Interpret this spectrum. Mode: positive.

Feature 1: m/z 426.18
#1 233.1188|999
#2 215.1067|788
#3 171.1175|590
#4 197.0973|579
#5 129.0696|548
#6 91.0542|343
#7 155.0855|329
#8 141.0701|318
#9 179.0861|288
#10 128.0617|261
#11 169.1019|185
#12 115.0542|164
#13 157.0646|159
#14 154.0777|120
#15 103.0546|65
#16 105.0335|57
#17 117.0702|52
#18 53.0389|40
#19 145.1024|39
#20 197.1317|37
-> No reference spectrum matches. No formula scored well. Small ions: 155.0855 C12H11+, 141.0701 C11H9+, 129.0696 C10H9+, 117.0702 C9H9+, 115.0542 C9H7+, 103.0546 C8H7+, 91.0542 C7H7+. It comes off at 249 s.

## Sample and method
Organism or sample type: Homo sapiens
MS platform: Q Exactive
Preparation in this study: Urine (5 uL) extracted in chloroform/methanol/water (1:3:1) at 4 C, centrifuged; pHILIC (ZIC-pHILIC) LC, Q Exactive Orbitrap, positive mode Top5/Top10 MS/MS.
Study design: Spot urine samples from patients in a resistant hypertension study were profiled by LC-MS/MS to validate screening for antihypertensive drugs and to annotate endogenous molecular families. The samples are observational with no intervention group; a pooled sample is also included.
This injection: material: urine; smoking: NonSmoker; method: pHILIC, Q Exactive, positive mode MS/MS; extract: chloroform/methanol/water (1:3:1); clinical group: resistant hypertension patients
Title: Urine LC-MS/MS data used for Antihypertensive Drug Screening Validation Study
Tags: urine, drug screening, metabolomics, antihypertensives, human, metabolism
